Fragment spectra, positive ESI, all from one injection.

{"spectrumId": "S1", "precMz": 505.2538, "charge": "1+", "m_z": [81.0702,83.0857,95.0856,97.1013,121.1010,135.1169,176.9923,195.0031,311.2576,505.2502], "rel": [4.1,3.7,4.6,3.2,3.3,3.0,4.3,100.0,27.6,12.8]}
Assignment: No confident formula. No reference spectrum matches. Retention time: 10.0 min.

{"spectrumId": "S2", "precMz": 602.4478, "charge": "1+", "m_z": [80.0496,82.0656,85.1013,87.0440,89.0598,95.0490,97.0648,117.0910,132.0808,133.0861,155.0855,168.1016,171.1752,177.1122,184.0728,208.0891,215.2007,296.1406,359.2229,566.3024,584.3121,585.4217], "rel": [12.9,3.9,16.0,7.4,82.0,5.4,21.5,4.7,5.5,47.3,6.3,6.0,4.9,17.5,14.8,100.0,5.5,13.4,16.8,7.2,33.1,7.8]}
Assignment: Fragments with one fitting formula: 155.0855 C12H11+, 133.0861 C6H13O3+, 132.0808 C9H10N+, 97.0648 C6H9O+, 95.0490 C6H7O+, 89.0598 C4H9O2+, 87.0440 C4H7O2+, 85.1013 C6H13+, 80.0496 C5H6N+. Commonly read as 133.0861 (polyethylene glycol unit), 89.0598 (polyethylene glycol unit), though other structures fit. No confident formula. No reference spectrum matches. Retention time: 10.0 min.

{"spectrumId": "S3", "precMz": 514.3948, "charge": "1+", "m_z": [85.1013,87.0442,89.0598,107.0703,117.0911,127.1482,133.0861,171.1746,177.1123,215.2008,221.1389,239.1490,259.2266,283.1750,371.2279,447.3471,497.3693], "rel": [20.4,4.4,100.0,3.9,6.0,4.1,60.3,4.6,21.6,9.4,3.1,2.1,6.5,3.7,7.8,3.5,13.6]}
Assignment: Fragments with one fitting formula: 133.0861 C6H13O3+, 117.0911 C6H13O2+, 89.0598 C4H9O2+, 85.1013 C6H13+. Commonly read as 133.0861 (polyethylene glycol unit), 89.0598 (polyethylene glycol unit), though other structures fit. No confident formula. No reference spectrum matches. Retention time: 10.0 min.

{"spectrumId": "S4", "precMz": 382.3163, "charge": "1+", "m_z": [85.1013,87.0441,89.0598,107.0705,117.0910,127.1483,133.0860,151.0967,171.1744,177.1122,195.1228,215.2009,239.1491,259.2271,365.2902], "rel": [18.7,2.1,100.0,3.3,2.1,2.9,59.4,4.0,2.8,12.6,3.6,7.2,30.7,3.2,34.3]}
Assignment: Fragments with one fitting formula: 133.0860 C6H13O3+, 89.0598 C4H9O2+, 85.1013 C6H13+. Commonly read as 133.0860 (polyethylene glycol unit), 89.0598 (polyethylene glycol unit), though other structures fit. No confident formula. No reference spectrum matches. Retention time: 10.0 min.

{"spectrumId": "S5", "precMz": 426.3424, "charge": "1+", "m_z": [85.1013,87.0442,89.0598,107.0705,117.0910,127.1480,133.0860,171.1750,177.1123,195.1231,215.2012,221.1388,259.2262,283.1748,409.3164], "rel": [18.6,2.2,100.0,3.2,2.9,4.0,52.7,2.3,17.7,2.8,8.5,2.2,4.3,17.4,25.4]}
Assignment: Fragments with one fitting formula: 133.0860 C6H13O3+, 89.0598 C4H9O2+, 85.1013 C6H13+. Commonly read as 133.0860 (polyethylene glycol unit), 89.0598 (polyethylene glycol unit), though other structures fit. No confident formula. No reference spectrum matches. Retention time: 10.0 min.

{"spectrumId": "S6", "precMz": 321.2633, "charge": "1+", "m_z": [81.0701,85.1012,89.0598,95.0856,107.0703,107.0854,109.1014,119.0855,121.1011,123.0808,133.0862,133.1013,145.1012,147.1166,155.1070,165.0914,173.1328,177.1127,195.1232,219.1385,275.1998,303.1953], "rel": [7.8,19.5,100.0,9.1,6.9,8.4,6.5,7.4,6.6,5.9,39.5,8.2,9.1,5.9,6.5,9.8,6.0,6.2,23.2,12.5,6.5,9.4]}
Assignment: Fragments with one fitting formula: 133.0862 C6H13O3+, 121.1011 C9H13+, 119.0855 C9H11+, 109.1014 C8H13+, 107.0854 C8H11+, 107.0703 C4H11O3+, 95.0856 C7H11+, 89.0598 C4H9O2+, 85.1012 C6H13+, 81.0701 C6H9+. Commonly read as 133.0862 (polyethylene glycol unit), 89.0598 (polyethylene glycol unit), though other structures fit. No confident formula. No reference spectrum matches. Retention time: 10.0 min.

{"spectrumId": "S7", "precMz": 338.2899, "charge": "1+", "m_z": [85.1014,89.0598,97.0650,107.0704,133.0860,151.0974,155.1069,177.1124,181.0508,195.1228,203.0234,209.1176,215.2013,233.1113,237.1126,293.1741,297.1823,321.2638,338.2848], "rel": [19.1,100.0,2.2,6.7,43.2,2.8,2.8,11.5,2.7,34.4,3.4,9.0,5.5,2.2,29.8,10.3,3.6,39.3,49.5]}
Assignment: Fragments with one fitting formula: 133.0860 C6H13O3+, 107.0704 C4H11O3+, 89.0598 C4H9O2+, 85.1014 C6H13+. Commonly read as 133.0860 (polyethylene glycol unit), 89.0598 (polyethylene glycol unit), though other structures fit. No confident formula. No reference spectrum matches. Retention time: 10.0 min.

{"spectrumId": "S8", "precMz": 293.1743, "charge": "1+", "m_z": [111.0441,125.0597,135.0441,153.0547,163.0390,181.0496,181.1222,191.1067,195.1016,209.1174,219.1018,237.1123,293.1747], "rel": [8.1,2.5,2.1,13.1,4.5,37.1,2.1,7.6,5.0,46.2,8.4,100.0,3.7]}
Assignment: Fragments with one fitting formula: 153.0547 C8H9O3+, 111.0441 C6H7O2+. No confident formula. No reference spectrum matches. Retention time: 10.1 min.

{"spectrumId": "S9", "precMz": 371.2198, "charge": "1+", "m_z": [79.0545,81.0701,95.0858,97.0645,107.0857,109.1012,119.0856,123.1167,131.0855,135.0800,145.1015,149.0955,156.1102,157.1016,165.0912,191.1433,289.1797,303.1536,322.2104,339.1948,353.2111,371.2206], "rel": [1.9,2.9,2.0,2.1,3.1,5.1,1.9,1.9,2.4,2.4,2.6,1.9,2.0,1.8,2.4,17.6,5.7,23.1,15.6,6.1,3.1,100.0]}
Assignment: Fragments with one fitting formula: 131.0855 C10H11+, 123.1167 C9H15+, 119.0856 C9H11+, 109.1012 C8H13+, 107.0857 C8H11+, 97.0645 C6H9O+, 95.0858 C7H11+, 81.0701 C6H9+, 79.0545 C6H7+. No confident formula. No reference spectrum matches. Retention time: 10.1 min.

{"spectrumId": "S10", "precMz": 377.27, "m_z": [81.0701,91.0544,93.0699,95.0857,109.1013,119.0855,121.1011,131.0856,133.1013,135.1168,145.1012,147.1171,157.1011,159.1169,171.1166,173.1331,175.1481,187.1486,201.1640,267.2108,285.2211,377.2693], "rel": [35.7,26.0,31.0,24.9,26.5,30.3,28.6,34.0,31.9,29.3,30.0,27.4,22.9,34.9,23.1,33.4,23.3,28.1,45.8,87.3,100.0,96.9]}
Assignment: Fragments with one fitting formula: 173.1331 C13H17+, 171.1166 C13H15+, 159.1169 C12H15+, 147.1171 C11H15+, 135.1168 C10H15+, 133.1013 C10H13+, 131.0856 C10H11+, 121.1011 C9H13+, 119.0855 C9H11+, 109.1013 C8H13+, 95.0857 C7H11+, 93.0699 C7H9+, 91.0544 C7H7+, 81.0701 C6H9+. Commonly read as 91.0544 (benzyl or tropylium), though other structures fit. No confident formula. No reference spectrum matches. Retention time: 10.1 min.

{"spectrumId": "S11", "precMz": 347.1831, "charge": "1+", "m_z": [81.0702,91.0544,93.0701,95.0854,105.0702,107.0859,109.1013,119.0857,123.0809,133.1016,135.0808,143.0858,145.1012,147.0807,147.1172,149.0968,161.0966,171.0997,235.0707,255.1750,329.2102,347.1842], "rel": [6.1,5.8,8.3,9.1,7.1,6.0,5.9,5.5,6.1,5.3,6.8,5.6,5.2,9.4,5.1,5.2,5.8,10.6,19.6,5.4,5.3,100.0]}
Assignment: Fragments with one fitting formula: 149.0968 C10H13O+, 147.1172 C11H15+, 143.0858 C11H11+, 135.0808 C9H11O+, 133.1016 C10H13+, 123.0809 C8H11O+, 119.0857 C9H11+, 109.1013 C8H13+, 107.0859 C8H11+, 105.0702 C8H9+, 95.0854 C7H11+, 93.0701 C7H9+, 91.0544 C7H7+, 81.0702 C6H9+. Commonly read as 91.0544 (benzyl or tropylium), though other structures fit. No confident formula. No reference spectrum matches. Retention time: 10.1 min.

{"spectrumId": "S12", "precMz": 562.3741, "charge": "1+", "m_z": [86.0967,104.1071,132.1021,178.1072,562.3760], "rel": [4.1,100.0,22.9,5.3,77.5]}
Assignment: Fragments with one fitting formula: 132.1021 C6H14NO2+, 104.1071 C5H14NO+. Commonly read as 104.1071 (choline), though other structures fit. No confident formula. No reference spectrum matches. Retention time: 10.1 min.

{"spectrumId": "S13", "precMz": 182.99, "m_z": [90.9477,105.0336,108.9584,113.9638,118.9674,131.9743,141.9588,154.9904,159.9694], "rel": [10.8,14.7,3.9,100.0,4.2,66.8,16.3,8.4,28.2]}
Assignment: Reads as inorganic or metal-containing ion. Retention time: 10.2 min.

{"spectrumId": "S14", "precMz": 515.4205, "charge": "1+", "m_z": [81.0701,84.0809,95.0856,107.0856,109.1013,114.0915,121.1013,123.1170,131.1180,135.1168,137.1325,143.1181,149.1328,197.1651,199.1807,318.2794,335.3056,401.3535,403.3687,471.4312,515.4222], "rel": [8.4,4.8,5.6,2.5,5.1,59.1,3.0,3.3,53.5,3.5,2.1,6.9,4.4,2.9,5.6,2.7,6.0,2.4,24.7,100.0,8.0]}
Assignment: Fragments with one fitting formula: 143.1181 C7H15N2O+, 131.1180 C6H15N2O+, 114.0915 C6H12NO+, 109.1013 C8H13+, 95.0856 C7H11+, 81.0701 C6H9+. No confident formula. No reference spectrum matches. Retention time: 10.2 min.

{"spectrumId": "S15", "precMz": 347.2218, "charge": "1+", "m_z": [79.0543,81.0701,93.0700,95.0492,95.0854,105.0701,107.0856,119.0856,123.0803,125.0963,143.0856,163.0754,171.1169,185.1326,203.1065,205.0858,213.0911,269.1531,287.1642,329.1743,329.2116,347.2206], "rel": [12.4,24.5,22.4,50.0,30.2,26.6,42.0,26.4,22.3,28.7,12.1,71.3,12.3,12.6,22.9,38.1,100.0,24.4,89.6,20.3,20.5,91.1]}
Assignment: Fragments with one fitting formula: 171.1169 C13H15+, 143.0856 C11H11+, 125.0963 C8H13O+, 123.0803 C8H11O+, 119.0856 C9H11+, 107.0856 C8H11+, 105.0701 C8H9+, 95.0854 C7H11+, 95.0492 C6H7O+, 93.0700 C7H9+, 81.0701 C6H9+, 79.0543 C6H7+. No confident formula. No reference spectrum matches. Retention time: 10.2 min.

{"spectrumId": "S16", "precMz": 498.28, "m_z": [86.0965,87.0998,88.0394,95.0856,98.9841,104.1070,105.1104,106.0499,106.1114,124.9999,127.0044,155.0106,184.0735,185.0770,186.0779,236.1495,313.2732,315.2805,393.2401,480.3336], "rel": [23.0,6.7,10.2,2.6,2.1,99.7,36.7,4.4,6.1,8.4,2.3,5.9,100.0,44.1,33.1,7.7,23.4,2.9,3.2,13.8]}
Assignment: Fragments with one fitting formula: 104.1070 C5H14NO+, 88.0394 C3H6NO2+, 86.0965 C5H12N+. Commonly read as 104.1070 (choline), though other structures fit. No confident formula. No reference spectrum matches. Retention time: 10.2 min.

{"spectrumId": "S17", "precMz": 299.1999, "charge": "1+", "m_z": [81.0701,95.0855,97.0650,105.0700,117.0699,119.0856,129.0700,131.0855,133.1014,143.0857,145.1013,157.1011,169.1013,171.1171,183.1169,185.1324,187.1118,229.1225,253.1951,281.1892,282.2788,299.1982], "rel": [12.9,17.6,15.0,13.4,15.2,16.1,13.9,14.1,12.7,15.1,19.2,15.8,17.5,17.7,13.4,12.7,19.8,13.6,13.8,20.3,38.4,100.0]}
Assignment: Fragments with one fitting formula: 171.1171 C13H15+, 169.1013 C13H13+, 143.0857 C11H11+, 133.1014 C10H13+, 131.0855 C10H11+, 129.0700 C10H9+, 119.0856 C9H11+, 117.0699 C9H9+, 105.0700 C8H9+, 97.0650 C6H9O+, 95.0855 C7H11+, 81.0701 C6H9+. No confident formula. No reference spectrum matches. Retention time: 10.2 min.

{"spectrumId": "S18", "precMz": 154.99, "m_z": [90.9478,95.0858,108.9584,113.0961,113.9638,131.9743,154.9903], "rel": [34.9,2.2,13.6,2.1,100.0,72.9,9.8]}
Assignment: Probably not a sample metabolite as such: iron adduct ion, FeC4H7N2O+. Retention time: 10.2 min.

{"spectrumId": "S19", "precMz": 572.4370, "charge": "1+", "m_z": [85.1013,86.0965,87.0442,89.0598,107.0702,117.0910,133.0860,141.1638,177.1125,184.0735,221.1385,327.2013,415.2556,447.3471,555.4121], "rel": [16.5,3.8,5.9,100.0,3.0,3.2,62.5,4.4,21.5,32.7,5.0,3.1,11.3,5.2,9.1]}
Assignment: Fragments with one fitting formula: 133.0860 C6H13O3+, 89.0598 C4H9O2+, 87.0442 C4H7O2+, 85.1013 C6H13+. Commonly read as 133.0860 (polyethylene glycol unit), 89.0598 (polyethylene glycol unit), though other structures fit. No confident formula. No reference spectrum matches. Retention time: 10.3 min.

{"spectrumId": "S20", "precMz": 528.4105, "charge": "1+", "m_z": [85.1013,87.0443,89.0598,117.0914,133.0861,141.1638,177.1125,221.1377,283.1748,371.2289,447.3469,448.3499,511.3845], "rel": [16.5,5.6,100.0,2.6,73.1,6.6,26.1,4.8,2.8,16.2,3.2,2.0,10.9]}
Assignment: Fragments with one fitting formula: 141.1638 C10H21+, 133.0861 C6H13O3+, 89.0598 C4H9O2+, 87.0443 C4H7O2+, 85.1013 C6H13+. Commonly read as 133.0861 (polyethylene glycol unit), 89.0598 (polyethylene glycol unit), though other structures fit. No confident formula. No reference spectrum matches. Retention time: 10.3 min.

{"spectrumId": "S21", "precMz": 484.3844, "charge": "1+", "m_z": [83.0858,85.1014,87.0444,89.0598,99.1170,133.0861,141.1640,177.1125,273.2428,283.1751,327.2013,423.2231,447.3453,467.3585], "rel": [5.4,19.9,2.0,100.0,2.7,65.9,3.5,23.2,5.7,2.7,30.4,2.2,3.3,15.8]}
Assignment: Fragments with one fitting formula: 133.0861 C6H13O3+, 89.0598 C4H9O2+, 85.1014 C6H13+, 83.0858 C6H11+. Commonly read as 133.0861 (polyethylene glycol unit), 89.0598 (polyethylene glycol unit), though other structures fit. No confident formula. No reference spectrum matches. Retention time: 10.3 min.

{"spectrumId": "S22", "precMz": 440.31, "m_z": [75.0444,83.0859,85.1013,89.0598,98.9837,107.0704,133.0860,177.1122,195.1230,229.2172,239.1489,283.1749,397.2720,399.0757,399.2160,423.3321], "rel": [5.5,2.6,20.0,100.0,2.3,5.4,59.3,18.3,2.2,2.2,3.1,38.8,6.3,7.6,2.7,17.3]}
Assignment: Fragments with one fitting formula: 133.0860 C6H13O3+, 107.0704 C4H11O3+, 89.0598 C4H9O2+, 85.1013 C6H13+, 75.0444 C3H7O2+. Commonly read as 133.0860 (polyethylene glycol unit), 89.0598 (polyethylene glycol unit), though other structures fit. No confident formula. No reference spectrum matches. Retention time: 10.3 min.

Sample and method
Source given for the study: environmental samples
Mass spectrometer: Q Exactive
Preparation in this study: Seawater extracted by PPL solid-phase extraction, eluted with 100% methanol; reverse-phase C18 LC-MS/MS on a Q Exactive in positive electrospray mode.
Material: seawater dissolved organic matter
Method: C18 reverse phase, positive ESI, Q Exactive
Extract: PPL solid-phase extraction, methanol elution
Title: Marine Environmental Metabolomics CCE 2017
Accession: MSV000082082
